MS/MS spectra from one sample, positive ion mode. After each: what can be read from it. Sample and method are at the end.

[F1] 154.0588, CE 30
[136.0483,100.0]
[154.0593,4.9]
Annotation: Likely Creatine, CN(CC(=O)O)C(=N)N (C4H9N3O2, [M+Na]+). Likely class: Carboxylic acids and derivatives. Observed at 7.0 min.
Peak formulas, by exact mass: m/z 136.0483 C4H7N3NaO+ (loss of H2O); m/z 154.0593 precursor
Candidates for C4H9N3O2 [M+Na]+, with the chance of each: Creatine, CN(CC(=O)O)C(=N)N: 75%; 2-carbamimidamidopropanoic acid, CC(NC(=N)N)C(=O)O: 6%; something else: 19%

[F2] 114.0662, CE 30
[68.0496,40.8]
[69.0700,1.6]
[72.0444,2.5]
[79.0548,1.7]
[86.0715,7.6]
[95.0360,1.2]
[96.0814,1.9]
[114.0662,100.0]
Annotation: Composition C4H8N3O+; not identified further. Observed at 7.0 min.

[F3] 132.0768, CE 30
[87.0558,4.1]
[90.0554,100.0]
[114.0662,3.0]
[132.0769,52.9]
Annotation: Likely Creatine, CN(CC(=O)O)C(=N)N (C4H9N3O2, [M+H]+). Likely class: Carboxylic acids and derivatives. Observed at 7.0 min.
Peak formulas, by exact mass: m/z 87.0558 C3H7N2O+ (loss of CH3NO); m/z 90.0554 C3H8NO2+ (loss of CH2N2); m/z 132.0769 precursor
Candidates for C4H9N3O2 [M+H]+, with the chance of each: Creatine, CN(CC(=O)O)C(=N)N: 86%; something else: 14%

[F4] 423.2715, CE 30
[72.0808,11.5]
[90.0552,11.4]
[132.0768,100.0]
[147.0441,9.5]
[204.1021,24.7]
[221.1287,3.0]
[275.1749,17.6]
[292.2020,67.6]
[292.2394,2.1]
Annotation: Small ions: 90.0552 C3H8NO2+, 72.0808 C4H10N+. No confident formula. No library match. Observed at 7.0 min.

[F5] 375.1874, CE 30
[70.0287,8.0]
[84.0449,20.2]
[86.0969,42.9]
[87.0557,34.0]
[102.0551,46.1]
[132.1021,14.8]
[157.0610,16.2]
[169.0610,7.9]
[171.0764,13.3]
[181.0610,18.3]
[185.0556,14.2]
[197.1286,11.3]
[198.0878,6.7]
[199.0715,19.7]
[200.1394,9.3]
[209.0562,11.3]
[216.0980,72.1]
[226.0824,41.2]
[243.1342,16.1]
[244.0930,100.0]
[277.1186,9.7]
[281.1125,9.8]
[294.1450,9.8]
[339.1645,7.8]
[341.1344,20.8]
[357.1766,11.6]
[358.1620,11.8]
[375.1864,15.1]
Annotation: Tentatively Asn-Glu-Ile, CCC(C)C(NC(=O)C(CCC(=O)O)NC(=O)C(N)CC(N)=O)C(=O)O or a related isomer (C15H26N4O7, [M+H]+). Observed at 7.0 min.
Peak formulas, by exact mass: m/z 70.0287 C3H4NO+; m/z 84.0449 C4H6NO+; m/z 86.0969 C5H12N+; m/z 87.0557 C3H7N2O+; m/z 102.0551 C4H8NO2+; m/z 132.1021 C6H14NO2+; m/z 157.0610 C6H9N2O3+; m/z 169.0610 C7H9N2O3+; m/z 171.0764 C7H11N2O3+; m/z 181.0610 C8H9N2O3+; m/z 185.0556 C7H9N2O4+; m/z 197.1286 C10H17N2O2+; m/z 198.0878 C8H12N3O3+; m/z 199.0715 C8H11N2O4+; m/z 200.1394 C9H18N3O2+; m/z 216.0980 C8H14N3O4+; m/z 226.0824 C9H12N3O4+; m/z 243.1342 C11H19N2O4+; m/z 244.0930 C9H14N3O5+; m/z 277.1186 C14H17N2O4+ (loss of CH10N2O3); m/z 281.1125 C13H17N2O5+ (loss of C2H10N2O2); m/z 294.1450 C14H20N3O4+ (loss of CH7NO3); m/z 357.1766 C15H25N4O6+ (loss of H2O); m/z 358.1620 C15H24N3O7+ (loss of NH3); m/z 375.1864 precursor
Candidates for C15H26N4O7 [M+H]+, with the chance of each: Asn-Glu-Ile, CCC(C)C(NC(=O)C(CCC(=O)O)NC(=O)C(N)CC(N)=O)C(=O)O: 34%; Asn-Glu-Leu, CC(C)CC(NC(=O)C(CCC(=O)O)NC(=O)C(N)CC(N)=O)C(=O)O: 3%; something else: 63%

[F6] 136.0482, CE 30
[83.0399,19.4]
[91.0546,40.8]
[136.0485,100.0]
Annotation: Composition C4H7N3NaO+; not identified further. This ion alone may not settle the call. Observed at 7.0 min.

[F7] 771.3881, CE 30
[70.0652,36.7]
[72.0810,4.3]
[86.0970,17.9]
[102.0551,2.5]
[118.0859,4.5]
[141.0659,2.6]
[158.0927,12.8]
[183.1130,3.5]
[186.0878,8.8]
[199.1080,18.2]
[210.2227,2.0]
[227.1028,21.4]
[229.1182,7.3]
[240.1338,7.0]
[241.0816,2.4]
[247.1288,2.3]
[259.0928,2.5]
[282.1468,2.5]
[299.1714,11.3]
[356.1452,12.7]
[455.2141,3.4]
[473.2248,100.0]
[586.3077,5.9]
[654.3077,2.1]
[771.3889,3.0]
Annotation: Ion C33H55N8O13+, likely [M+H]+ of C33H54N8O13; structure open. Observed at 7.1 min.
Peak formulas, by exact mass: m/z 70.0652 C4H8N+; m/z 72.0810 C4H10N+; m/z 86.0970 C5H12N+; m/z 118.0859 C5H12NO2+; m/z 158.0927 C6H12N3O2+; m/z 186.0878 C7H12N3O3+; m/z 199.1080 C9H15N2O3+; m/z 227.1028 C10H15N2O4+; m/z 229.1182 C10H17N2O4+; m/z 240.1338 C11H18N3O3+; m/z 299.1714 C13H23N4O4+; m/z 356.1452 C15H22N3O7+; m/z 771.3889 precursor

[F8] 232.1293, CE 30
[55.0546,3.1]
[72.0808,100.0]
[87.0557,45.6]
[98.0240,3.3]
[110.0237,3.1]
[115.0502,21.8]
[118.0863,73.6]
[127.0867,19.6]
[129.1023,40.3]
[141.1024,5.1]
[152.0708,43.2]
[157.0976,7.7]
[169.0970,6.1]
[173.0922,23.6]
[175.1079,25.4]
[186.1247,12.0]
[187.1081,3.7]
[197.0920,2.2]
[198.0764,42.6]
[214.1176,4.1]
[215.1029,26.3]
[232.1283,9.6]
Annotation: [M+H]+ of C9H17N3O4; probably Asn-Val, CC(C)C(NC(=O)C(N)CC(N)=O)C(=O)O or a near isomer. Likely class: Carboxylic acids and derivatives. Observed at 7.1 min.
Peak formulas, by exact mass: m/z 72.0808 C4H10N+; m/z 87.0557 C3H7N2O+; m/z 115.0502 C4H7N2O2+; m/z 118.0863 C5H12NO2+; m/z 127.0867 C6H11N2O+; m/z 129.1023 C6H13N2O+; m/z 141.1024 C7H13N2O+ (loss of C2H5NO3); m/z 152.0708 C8H10NO2+ (loss of CH8N2O2); m/z 157.0976 C7H13N2O2+ (loss of C2H5NO2); m/z 169.0970 C8H13N2O2+ (loss of CH5NO2); m/z 173.0922 C7H13N2O3+ (loss of C2H5NO); m/z 175.1079 C7H15N2O3+ (loss of C2H3NO); m/z 186.1247 C8H16N3O2+ (loss of CH2O2); m/z 215.1029 C9H15N2O4+ (loss of NH3); m/z 232.1283 precursor
Candidates for C9H17N3O4 [M+H]+, with the chance of each: Asn-Val, CC(C)C(NC(=O)C(N)CC(N)=O)C(=O)O: 71%; something else: 29%

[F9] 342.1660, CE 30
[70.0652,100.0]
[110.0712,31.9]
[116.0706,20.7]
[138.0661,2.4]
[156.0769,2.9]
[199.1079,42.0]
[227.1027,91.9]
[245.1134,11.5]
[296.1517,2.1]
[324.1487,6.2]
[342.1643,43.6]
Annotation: [M+H]+ of C15H23N3O6; probably Pro-Glu-Pro, O=C(O)CCC(NC(=O)C1CCCN1)C(=O)N1CCCC1C(=O)O or a near isomer. Likely class: Polypeptides. Observed at 7.1 min.
Peak formulas, by exact mass: m/z 70.0652 C4H8N+; m/z 110.0712 C5H8N3+; m/z 116.0706 C5H10NO2+; m/z 199.1079 C9H15N2O3+; m/z 227.1027 C10H15N2O4+; m/z 245.1134 C10H17N2O5+ (loss of C5H7NO); m/z 342.1643 precursor
Candidates for C15H23N3O6 [M+H]+, with the chance of each: Pro-Glu-Pro, O=C(O)CCC(NC(=O)C1CCCN1)C(=O)N1CCCC1C(=O)O: 72%; something else: 28%

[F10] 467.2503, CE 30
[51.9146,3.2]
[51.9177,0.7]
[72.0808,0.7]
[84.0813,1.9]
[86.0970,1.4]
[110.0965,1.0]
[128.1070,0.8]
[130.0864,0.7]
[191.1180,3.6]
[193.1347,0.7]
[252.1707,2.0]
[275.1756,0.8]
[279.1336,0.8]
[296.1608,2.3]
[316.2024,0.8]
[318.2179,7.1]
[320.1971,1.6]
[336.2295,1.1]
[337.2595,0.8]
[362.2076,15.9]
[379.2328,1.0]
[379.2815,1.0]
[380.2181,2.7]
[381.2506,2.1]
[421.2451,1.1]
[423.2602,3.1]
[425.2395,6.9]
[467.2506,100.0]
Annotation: Best ion formula, uncertain: C22H35N4O7+. Observed at 7.1 min.
Peak formulas, by exact mass: m/z 72.0808 C4H10N+; m/z 84.0813 C5H10N+; m/z 86.0970 C5H12N+; m/z 110.0965 C7H12N+; m/z 128.1070 C7H14NO+; m/z 130.0864 C6H12NO2+; m/z 191.1180 C11H15N2O+; m/z 193.1347 C11H17N2O+; m/z 252.1707 C13H22N3O2+; m/z 275.1756 C16H23N2O2+; m/z 279.1336 C14H19N2O4+; m/z 296.1608 C14H22N3O4+; m/z 316.2024 C18H26N3O2+; m/z 318.2179 C18H28N3O2+; m/z 320.1971 C17H26N3O3+; m/z 337.2595 C18H33N4O2+; m/z 362.2076 C19H28N3O4+; m/z 380.2181 C19H30N3O5+ (loss of C3H5NO2); m/z 381.2506 C19H33N4O4+ (loss of C3H2O3); m/z 421.2451 C21H33N4O5+ (loss of CH2O2); m/z 423.2602 C21H35N4O5+ (loss of CO2); m/z 425.2395 C20H33N4O6+ (loss of C2H2O); m/z 467.2506 precursor
Candidates for C22H34N4O7 [M+H]+, with the chance of each: CC(=O)NC(CCCCN=c1ccn(CCCCC(NC(C)=O)C(=O)O)c(C)c1O)C(=O)O: 23%; something else: 77%

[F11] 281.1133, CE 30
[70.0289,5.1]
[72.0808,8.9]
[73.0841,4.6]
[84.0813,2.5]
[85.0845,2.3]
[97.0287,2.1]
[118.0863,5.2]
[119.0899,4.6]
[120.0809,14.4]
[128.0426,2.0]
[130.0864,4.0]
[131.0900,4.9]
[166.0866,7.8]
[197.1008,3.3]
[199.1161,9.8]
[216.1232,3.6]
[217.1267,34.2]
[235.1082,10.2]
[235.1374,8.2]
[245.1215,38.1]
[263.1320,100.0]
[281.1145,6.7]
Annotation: Composition C13H17N2O5+; not identified further. This scan alone may not settle the call. Much of the strong signal is not assigned to this ion. The spectrum may be mixed. Observed at 7.1 min.

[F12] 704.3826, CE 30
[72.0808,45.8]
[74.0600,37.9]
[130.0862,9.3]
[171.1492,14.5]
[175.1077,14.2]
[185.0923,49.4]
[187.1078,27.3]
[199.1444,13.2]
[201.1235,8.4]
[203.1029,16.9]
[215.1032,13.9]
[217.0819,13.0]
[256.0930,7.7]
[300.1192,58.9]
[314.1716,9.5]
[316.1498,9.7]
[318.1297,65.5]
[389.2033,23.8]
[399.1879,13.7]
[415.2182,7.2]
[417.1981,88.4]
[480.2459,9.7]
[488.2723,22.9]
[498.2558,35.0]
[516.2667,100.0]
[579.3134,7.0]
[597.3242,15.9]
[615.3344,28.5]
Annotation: Small ions: 171.1492 C9H19N2O+, 130.0862 C6H12NO2+, 74.0600 C3H8NO+, 72.0808 C4H10N+. No confident formula. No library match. Observed at 7.1 min.

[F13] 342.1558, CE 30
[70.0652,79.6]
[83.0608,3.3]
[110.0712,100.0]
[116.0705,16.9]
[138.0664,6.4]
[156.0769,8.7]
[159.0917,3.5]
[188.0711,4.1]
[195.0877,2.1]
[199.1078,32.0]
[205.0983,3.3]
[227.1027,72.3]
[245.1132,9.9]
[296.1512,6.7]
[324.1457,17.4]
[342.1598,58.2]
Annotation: Small ions: 156.0769 C6H10N3O2+, 138.0664 C6H8N3O+, 116.0705 C5H10NO2+, 110.0712 C5H8N3+, 70.0652 C4H8N+. Often a marker: 110.0712 (histidine immonium), 70.0652 (proline immonium); isomers are possible. No confident formula. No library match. The spectrum may be mixed. Observed at 7.1 min.

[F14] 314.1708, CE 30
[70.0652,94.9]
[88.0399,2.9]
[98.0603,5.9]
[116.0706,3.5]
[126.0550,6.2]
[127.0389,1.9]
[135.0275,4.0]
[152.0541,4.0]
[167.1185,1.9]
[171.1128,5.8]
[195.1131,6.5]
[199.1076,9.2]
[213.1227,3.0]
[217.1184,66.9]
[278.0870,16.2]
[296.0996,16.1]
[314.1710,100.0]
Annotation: Tentatively Pro-Pro-Thr, CC(O)C(NC(=O)C1CCCN1C(=O)C1CCCN1)C(=O)O or a related isomer (C14H23N3O5, [M+H]+). Likely class: Polypeptides. Observed at 7.2 min.
Peak formulas, by exact mass: m/z 70.0652 C4H8N+; m/z 98.0603 C5H8NO+; m/z 126.0550 C6H8NO2+; m/z 171.1128 C8H15N2O2+; m/z 195.1131 C10H15N2O2+; m/z 199.1076 C9H15N2O3+; m/z 217.1184 C9H17N2O4+ (loss of C5H7NO); m/z 314.1710 precursor
Candidates for C14H23N3O5 [M+H]+, with the chance of each: Pro-Pro-Thr, CC(O)C(NC(=O)C1CCCN1C(=O)C1CCCN1)C(=O)O: 66%; something else: 34%

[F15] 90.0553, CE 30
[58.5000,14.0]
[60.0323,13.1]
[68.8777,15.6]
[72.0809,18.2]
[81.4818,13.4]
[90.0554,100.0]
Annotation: Composition C3H8NO2+; not identified further. May be an in-source fragment. Observed at 7.2 min.

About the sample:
Mass spectrometer: Thermo Q Exactive HF hybrid Orbitrap
Preparation in this study: Intestinal content lysed in acetonitrile/methanol/ammonium bicarbonate, protein precipitated with methanol, MTBE liquid-liquid extraction, hydrophilic phase analysed by HILIC ( XBridge BEH Amide) on Q Exactive HF, positive mode.
Run type: pooled QC
Sample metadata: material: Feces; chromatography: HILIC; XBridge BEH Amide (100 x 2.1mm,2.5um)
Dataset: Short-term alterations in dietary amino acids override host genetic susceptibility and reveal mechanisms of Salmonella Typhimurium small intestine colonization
